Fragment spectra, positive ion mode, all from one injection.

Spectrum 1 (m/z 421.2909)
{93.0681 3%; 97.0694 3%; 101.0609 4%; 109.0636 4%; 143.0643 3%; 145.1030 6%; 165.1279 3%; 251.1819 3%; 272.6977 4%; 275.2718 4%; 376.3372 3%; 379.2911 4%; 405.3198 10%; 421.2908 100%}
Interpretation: Tentative composition C23H42NaO5+. This ion alone may not settle the call. RT = 7.7 min

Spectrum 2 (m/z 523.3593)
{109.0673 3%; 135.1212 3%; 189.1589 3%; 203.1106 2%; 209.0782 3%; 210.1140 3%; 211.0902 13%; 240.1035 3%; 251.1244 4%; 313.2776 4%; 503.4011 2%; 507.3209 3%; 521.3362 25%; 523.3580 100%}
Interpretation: Tentative composition C28H52NaO7+. A better scan would help confirm this. RT = 7.7 min

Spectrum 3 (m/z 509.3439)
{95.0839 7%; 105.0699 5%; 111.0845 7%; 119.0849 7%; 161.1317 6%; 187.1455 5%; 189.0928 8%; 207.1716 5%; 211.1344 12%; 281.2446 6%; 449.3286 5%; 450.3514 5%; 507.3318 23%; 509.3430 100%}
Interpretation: By mass alone: 105.0699 C8H9+. RT = 7.7 min

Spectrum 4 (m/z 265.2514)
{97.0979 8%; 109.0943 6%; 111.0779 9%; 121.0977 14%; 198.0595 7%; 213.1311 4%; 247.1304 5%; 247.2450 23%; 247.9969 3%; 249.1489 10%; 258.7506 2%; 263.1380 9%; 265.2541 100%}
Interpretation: Tentative composition C18H33O+. RT = 7.8 min

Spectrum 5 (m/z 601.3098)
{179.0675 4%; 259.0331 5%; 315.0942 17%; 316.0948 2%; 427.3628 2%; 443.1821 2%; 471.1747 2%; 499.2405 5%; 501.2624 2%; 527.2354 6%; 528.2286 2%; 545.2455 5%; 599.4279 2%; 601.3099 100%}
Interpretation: Ion C28H51NaO10P+, likely [M+Na]+ of C28H51O10P; structure open. Confidence 0.81. RT = 7.5 min.
Annotated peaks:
  601.3099 C28H51NaO10P+ precursor
  545.2455 C24H43NaO10P+ loss of C4H8
  527.2354 C24H41NaO9P+ loss of C4H10O
  499.2405 C23H41NaO8P+
  471.1747 C20H33NaO9P+
  443.1821 C19H33NaO8P+
  259.0331 C8H13NaO6P+
  179.0675 C8H12NaO3+

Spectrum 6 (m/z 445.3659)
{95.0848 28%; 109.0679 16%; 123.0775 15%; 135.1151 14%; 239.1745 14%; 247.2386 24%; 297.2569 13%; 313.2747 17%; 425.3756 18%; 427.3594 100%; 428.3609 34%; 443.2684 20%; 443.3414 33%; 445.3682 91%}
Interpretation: Ion formula C29H49O3+; adduct and structure open. RT = 7.6 min

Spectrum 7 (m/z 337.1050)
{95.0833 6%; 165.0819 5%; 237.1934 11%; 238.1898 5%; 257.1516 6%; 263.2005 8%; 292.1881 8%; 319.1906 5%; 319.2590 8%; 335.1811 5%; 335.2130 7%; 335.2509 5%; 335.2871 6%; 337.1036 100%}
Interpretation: Tentative composition C18H18NaO5+. This ion alone may not settle the call. RT = 7.5 min

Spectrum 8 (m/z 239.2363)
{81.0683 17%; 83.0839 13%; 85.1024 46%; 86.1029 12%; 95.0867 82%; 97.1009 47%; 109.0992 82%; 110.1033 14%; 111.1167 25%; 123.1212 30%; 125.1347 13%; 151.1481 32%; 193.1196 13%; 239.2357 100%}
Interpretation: Ion formula C16H31O+; adduct and structure open. A better scan would help confirm this. RT = 7.6 min

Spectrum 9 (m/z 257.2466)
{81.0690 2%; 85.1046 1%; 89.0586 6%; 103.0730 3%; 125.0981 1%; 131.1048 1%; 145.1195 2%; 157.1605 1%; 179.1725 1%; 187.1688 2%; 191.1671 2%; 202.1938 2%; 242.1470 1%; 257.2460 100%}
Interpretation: Ion formula C16H33O2+; adduct and structure open. RT = 7.7 min

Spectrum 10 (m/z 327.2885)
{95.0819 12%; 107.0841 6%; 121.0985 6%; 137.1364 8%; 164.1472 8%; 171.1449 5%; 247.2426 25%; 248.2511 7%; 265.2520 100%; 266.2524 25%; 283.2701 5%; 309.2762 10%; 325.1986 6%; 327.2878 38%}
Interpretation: Tentatively the lipid FA 18:1 ester of ethylene glycol (C20H38O3, [M+H]+). Confidence 0.57. RT = 7.8 min.
Annotated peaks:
  327.2878 C20H39O3+ precursor
  309.2762 C20H37O2+ loss of H2O
  265.2520 C18H33O+ loss of C2H6O2
  247.2426 C18H31+ loss of C2H8O3
  107.0841 C8H11+

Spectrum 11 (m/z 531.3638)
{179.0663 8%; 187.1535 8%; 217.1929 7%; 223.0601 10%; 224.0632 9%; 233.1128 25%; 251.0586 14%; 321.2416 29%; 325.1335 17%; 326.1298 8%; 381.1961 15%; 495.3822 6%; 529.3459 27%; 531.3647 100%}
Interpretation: Tentative composition C32H51O6+. A better scan would help confirm this. RT = 7.6 min

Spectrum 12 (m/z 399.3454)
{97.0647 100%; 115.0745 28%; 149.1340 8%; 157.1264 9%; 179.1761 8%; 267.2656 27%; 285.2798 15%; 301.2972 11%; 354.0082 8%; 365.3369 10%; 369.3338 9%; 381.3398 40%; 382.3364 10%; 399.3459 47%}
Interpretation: Ion C24H47O4+, likely [M+H]+ of C24H46O4; structure open. Confidence 0.72. RT = 7.8 min.
Annotated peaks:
  399.3459 C24H47O4+ precursor
  369.3338 C23H45O3+ loss of CH2O
  285.2798 C18H37O2+
  267.2656 C18H35O+
  115.0745 C6H11O2+
  97.0647 C6H9O+

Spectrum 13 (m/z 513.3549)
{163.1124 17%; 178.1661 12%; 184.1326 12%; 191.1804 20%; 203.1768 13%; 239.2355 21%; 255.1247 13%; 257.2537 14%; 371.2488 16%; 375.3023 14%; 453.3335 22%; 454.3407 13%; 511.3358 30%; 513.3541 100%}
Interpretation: Tentative composition C32H49O5+. A better scan would help confirm this. RT = 7.7 min

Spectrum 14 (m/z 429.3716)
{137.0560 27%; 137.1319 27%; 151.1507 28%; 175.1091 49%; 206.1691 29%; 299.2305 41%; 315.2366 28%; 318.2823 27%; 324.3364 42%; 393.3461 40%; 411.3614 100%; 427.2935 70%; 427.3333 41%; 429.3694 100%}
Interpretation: Ion formula C29H49O2+; adduct and structure open. Some main peaks are unassigned, so the spectrum may be mixed. RT = 7.6 min

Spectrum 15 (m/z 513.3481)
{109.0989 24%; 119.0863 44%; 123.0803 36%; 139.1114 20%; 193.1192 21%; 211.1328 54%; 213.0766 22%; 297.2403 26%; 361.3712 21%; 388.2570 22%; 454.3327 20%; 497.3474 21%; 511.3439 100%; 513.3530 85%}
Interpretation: By mass alone: 119.0863 C9H11+. RT = 7.5 min

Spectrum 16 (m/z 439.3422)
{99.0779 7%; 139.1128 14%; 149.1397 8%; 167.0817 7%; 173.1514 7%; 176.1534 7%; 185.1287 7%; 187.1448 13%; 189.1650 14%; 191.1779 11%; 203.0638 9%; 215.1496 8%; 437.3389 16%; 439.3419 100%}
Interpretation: Tentative composition C24H48NaO5+. This ion alone may not settle the call. RT = 7.8 min

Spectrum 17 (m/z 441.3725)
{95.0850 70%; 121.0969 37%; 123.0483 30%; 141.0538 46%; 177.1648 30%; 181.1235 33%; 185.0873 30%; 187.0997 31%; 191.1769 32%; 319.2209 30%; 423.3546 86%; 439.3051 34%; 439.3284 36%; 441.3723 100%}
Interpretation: Tentative composition C30H49O2+. Some main peaks are unassigned, so the spectrum may be mixed. RT = 7.6 min

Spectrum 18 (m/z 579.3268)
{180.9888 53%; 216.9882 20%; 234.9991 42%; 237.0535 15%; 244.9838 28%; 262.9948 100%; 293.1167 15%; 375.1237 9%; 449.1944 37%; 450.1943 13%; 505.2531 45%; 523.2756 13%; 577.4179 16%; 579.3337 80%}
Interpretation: Tentative composition C28H52O10P+. Confidence 0.67. RT = 7.5 min.
Annotated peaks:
  579.3337 C28H52O10P+ precursor
  505.2531 C24H42O9P+ loss of C4H10O
  449.1944 C20H34O9P+
  262.9948 C8H8O8P+
  244.9838 C8H6O7P+
  234.9991 C7H8O7P+
  216.9882 C7H6O6P+
  180.9888 C4H6O6P+

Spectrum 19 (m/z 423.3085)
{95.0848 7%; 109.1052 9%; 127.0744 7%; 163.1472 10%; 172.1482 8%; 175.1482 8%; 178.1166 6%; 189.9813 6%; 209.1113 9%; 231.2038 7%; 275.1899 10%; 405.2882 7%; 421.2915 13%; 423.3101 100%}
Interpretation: No confident match or formula. RT = 7.5 min

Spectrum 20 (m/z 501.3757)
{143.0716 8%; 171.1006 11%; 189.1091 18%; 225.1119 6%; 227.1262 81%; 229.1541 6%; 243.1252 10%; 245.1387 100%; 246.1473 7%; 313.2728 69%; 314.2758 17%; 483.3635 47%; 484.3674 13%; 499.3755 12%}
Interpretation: Tentative composition C28H53O7+. RT = 7.8 min.
Annotated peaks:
  483.3635 C28H51O6+ loss of H2O
  313.2728 C19H37O3+
  245.1387 C12H21O5+
  227.1262 C12H19O4+
  225.1119 C12H17O4+
  171.1006 C9H15O3+

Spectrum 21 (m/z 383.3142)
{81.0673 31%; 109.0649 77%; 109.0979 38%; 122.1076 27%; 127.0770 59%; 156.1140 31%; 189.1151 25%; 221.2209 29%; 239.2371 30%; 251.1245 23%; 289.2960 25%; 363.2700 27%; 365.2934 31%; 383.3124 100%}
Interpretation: Tentative composition C23H43O4+. Some main peaks are unassigned, so the spectrum may be mixed. RT = 7.5 min

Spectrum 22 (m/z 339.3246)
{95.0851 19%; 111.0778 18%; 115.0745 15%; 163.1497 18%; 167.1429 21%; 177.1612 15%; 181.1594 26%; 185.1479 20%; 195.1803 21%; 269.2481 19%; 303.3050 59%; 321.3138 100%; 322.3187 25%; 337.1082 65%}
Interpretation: Tentatively the lipid FA 22:1 (C22H42O2, [M+H]+). RT = 7.6 min

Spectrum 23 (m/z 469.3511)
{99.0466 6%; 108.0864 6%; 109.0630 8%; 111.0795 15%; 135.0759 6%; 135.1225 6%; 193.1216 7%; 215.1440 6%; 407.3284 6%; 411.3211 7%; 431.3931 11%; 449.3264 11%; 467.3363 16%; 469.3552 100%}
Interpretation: Tentative composition C27H49O6+. RT = 7.7 min

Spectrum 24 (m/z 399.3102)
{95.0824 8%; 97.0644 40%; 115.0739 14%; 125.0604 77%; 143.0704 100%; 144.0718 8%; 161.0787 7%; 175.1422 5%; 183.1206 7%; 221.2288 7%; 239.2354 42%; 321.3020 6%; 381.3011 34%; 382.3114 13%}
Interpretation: Ion C23H43O5+, likely [M+H]+ of C23H42O5; structure open. Confidence 0.82. RT = 7.7 min.
Annotated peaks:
  381.3011 C23H41O4+ loss of H2O
  239.2354 C16H31O+
  143.0704 C7H11O3+
  125.0604 C7H9O2+
  115.0739 C6H11O2+
  97.0644 C6H9O+

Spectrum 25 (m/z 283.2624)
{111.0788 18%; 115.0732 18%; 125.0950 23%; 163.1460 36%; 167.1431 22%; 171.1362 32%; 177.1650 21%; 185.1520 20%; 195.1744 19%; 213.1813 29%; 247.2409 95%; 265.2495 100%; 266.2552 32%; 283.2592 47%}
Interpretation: Ion formula C18H35O2+; adduct and structure open. A better scan would help confirm this. RT = 7.8 min

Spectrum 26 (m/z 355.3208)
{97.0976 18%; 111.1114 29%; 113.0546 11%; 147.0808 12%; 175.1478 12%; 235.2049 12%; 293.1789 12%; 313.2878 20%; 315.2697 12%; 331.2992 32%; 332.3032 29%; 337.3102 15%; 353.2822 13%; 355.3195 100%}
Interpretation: Tentative composition C22H43O3+. A better scan would help confirm this. RT = 7.7 min

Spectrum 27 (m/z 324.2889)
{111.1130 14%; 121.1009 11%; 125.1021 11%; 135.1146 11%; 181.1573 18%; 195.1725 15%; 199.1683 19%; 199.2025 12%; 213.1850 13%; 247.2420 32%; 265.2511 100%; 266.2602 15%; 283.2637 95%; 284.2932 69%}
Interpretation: Tentative composition C20H38NO2+. Confidence 0.82. RT = 7.7 min.
Annotated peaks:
  283.2637 C18H35O2+ loss of C2H3N
  265.2511 C18H33O+ loss of C2H5NO
  247.2420 C18H31+ loss of C2H7NO2
  213.1850 C13H25O2+
  199.1683 C12H23O2+
  195.1725 C13H23O+
  181.1573 C12H21O+
  121.1009 C9H13+

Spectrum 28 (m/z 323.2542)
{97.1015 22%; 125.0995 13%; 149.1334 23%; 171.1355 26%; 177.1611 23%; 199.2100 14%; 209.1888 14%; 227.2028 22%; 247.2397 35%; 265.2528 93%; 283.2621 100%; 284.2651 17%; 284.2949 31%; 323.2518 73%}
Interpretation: By mass alone: 149.1334 C11H17+, 97.1015 C7H13+. RT = 7.7 min

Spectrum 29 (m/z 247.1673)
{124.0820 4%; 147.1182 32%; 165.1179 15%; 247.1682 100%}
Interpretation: Tentative composition C12H19N6+. A better scan would help confirm this. RT = 7.4 min

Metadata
MS platform: maXis
Study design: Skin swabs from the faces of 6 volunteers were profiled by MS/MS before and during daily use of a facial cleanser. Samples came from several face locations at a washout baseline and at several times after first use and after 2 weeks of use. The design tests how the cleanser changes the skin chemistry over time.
Sample metadata: run type: blank
Project: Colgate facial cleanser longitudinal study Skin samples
